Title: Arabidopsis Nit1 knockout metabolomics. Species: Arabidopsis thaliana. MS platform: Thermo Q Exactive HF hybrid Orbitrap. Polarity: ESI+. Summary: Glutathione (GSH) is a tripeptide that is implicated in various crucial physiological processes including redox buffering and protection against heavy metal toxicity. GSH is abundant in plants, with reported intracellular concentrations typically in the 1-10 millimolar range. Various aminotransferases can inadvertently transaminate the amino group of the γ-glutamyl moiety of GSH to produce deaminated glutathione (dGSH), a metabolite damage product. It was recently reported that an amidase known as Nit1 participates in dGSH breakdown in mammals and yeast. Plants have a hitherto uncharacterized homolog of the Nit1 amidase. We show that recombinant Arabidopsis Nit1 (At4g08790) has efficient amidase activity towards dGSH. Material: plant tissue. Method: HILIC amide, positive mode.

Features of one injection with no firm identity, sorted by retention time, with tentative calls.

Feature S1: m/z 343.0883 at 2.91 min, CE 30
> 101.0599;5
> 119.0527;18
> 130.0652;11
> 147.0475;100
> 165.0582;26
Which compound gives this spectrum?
Candidate ion formulas, none certain: C15H20ClN2O3S+ (100% of fragment height). Small ions: 130.0652 C9H8N+.

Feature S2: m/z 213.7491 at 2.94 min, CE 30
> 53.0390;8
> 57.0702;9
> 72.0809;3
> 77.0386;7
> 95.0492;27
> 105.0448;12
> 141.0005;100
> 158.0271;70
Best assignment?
No annotation. The spectrum may be mixed.

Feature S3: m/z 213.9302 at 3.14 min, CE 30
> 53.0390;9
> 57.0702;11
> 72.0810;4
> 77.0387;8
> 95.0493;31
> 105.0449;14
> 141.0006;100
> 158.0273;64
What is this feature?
No confident match or formula. The spectrum may be mixed.

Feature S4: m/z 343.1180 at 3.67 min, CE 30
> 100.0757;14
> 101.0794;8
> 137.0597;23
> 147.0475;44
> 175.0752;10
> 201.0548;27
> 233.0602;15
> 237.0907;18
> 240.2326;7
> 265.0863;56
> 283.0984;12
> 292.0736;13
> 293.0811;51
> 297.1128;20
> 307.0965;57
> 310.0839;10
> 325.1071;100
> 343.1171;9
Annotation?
Tentatively Decarboxylated 8,5'-diferulic acid, COc1cc(C=Cc2cc(C=CC(=O)O)cc(OC)c2O)ccc1O or a related isomer (C19H18O6, [M+H]+).
Ranked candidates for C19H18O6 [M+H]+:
Decarboxylated 8,5'-diferulic acid, COc1cc(C=Cc2cc(C=CC(=O)O)cc(OC)c2O)ccc1O 0.09
COc1cc(C=Cc2cc(O)c(OC)cc2C=CC(=O)O)ccc1O 0.09
none of these 0.82
Peak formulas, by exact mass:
343.1171 C19H19O6+ precursor
325.1071 C19H17O5+ (H2O lost)
307.0965 C19H15O4+ (2 H2O lost)
297.1128 C18H17O4+ (CH2O2 lost)
293.0811 C18H13O4+ (CH6O2 lost)
292.0736 C18H12O4+•
265.0863 C17H13O3+ (C2H6O3 lost)
237.0907 C16H13O2+ (C3H6O4 lost)
233.0602 C16H9O2+ (C3H10O4 lost)
201.0548 C12H9O3+ (C7H10O3 lost)
175.0752 C11H11O2+ (C8H8O4 lost)
137.0597 C8H9O2+

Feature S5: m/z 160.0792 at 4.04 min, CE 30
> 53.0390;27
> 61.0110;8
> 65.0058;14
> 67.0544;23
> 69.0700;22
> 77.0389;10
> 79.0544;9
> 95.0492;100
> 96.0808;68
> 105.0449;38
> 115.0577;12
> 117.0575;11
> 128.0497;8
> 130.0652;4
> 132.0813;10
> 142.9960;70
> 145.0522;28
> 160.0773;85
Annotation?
Neutral losses: CH3NO to 115.0577. Small ions: 96.0808 C6H10N+, 69.0700 C5H9+, 67.0544 C5H7+, 53.0390 C4H5+.

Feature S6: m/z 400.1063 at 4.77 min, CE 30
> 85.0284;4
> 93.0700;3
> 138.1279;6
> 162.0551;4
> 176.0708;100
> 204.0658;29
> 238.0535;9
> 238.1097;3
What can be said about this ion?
Tentative composition C17H22NO8S+.
Peak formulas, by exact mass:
238.0535 C11H12NO3S+ (C6H10O5 lost)
204.0658 C11H10NO3+ (C6H12O5S lost)
176.0708 C10H10NO2+
162.0551 C9H8NO2+
138.1279 C9H16N+

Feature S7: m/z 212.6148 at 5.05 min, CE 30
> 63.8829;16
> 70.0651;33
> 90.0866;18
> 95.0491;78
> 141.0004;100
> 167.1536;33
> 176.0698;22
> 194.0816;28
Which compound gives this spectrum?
Unknown.

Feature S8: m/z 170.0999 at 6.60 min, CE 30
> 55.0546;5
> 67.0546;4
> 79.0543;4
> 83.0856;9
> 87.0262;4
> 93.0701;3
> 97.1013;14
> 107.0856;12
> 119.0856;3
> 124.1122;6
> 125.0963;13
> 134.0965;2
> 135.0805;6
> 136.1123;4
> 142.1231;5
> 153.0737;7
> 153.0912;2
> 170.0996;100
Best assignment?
Tentative composition C9H16NS+. Possibly formed in the source. The spectrum may be mixed.
Peak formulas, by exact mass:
170.0996 C9H16NS+ precursor
153.0737 C9H13S+ (NH3 lost)
136.1123 C9H14N+ (H2S lost)
134.0965 C9H12N+ (H4S lost)
124.1122 C8H14N+ (CH2S lost)
119.0856 C9H11+ (H5NS lost)
107.0856 C8H11+ (CH5NS lost)
97.1013 C7H13+ (C2H3NS lost)
93.0701 C7H9+ (C2H7NS lost)
87.0262 C4H7S+ (C5H9N lost)
83.0856 C6H11+ (C3H5NS lost)
79.0543 C6H7+ (C3H9NS lost)
67.0546 C5H7+ (C4H9NS lost)
55.0546 C4H7+ (C5H9NS lost)

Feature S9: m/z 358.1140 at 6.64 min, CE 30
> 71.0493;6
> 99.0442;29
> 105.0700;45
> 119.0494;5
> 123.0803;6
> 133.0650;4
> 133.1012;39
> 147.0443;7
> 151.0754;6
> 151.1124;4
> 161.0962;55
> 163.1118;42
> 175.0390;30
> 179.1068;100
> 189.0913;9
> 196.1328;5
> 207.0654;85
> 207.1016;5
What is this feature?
Tentatively Sinapoyl malate, COc1cc(C=CC(=O)OC(CC(=O)O)C(=O)O)cc(OC)c1O (C15H16O9, [M+NH4]+). This ion alone may not settle the call. The spectrum may be mixed.
Peak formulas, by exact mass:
207.1016 C12H15O3+ (C3H5NO6 lost)
207.0654 C11H11O4+ (C4H9NO5 lost)
196.1328 C11H18NO2+ (C4H2O7 lost)
189.0913 C12H13O2+ (C3H7NO7 lost)
179.1068 C11H15O2+ (C4H5NO7 lost)
175.0390 C10H7O3+ (C5H13NO6 lost)
163.1118 C11H15O+ (C4H5NO8 lost)
161.0962 C11H13O+ (C4H7NO8 lost)
151.1124 C10H15O+
151.0754 C9H11O2+
147.0443 C9H7O2+
133.1012 C10H13+
123.0803 C8H11O+
119.0494 C8H7O+
105.0700 C8H9+
99.0442 C5H7O2+
71.0493 C4H7O+

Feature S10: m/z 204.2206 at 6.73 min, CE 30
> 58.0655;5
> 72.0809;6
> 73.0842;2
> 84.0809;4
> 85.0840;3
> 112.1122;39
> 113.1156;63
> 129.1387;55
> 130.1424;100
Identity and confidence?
Unassigned. The spectrum may be mixed.

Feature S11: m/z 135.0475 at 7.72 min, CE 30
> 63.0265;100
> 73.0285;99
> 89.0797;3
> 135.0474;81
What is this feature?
Ion C5H11O2S+, likely [M+H]+ of C5H10O2S; structure open. Class: Carboxylic acids and derivatives.
Peak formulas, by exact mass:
135.0474 C5H11O2S+ precursor
73.0285 C3H5O2+ (C2H6S lost)
63.0265 C2H7S+ (C3H4O2 lost)

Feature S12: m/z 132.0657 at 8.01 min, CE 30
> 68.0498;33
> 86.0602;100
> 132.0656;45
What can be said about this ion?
Ion C5H10NO3+, likely [M+H]+ of C5H9NO3; structure open.
Ranked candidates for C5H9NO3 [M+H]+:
4-hydroxyproline, O=C(O)C1CC(O)CN1 0.36
none of these 0.64
Peak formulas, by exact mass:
132.0656 C5H10NO3+ precursor
86.0602 C4H8NO+ (CH2O2 lost)
68.0498 C4H6N+ (CH2O2 + H2O lost)

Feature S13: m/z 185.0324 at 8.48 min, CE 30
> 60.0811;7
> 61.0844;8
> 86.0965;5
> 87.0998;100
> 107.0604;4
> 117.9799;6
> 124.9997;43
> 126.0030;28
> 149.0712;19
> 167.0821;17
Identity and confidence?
No annotation.

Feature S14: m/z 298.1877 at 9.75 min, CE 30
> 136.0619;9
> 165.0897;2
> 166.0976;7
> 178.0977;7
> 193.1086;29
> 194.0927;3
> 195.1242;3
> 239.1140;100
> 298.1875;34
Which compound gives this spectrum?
Tentative composition C13H24N5O3+.
Ranked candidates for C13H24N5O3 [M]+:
Diphthamide, C[N+](C)(C)C(CCc1nc(CC(N)C(=O)O)c[nH]1)C(N)=O 0.26
none of these 0.74
Peak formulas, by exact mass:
298.1875 C13H24N5O3+ precursor
239.1140 C10H15N4O3+ (C3H9N lost)
193.1086 C9H13N4O+ (C4H11NO2 lost)
178.0977 C9H12N3O+ (C4H12N2O2 lost)
166.0976 C8H12N3O+ (C5H12N2O2 lost)
136.0619 C5H6N5+ (C8H18O3 lost)

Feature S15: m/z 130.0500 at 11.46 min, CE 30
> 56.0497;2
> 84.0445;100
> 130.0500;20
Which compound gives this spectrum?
Ion C5H8NO3+, likely [M+H]+ of C5H7NO3; structure open.
Ranked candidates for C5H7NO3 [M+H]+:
Pyroglutamic acid, O=C1CCC(C(=O)O)N1 0.30
2-methylidene-1,3-oxazolidine-4-carboxylic acid, C=C1NC(C(=O)O)CO1 0.04
6-oxa-1-azabicyclo[3.1.0]hexane-2-carboxylic acid, O=C(O)C1CCC2ON21 0.03
none of these 0.63
Peak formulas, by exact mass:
130.0500 C5H8NO3+ precursor
84.0445 C4H6NO+ (CH2O2 lost)

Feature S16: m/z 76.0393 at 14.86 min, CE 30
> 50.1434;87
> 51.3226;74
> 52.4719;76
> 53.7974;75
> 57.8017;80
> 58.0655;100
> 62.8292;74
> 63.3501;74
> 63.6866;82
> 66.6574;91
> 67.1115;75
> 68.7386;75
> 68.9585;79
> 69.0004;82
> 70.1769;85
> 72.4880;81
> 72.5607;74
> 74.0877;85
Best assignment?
Tentative composition C2H6NO2+. Much of the strong signal is not assigned to this ion.
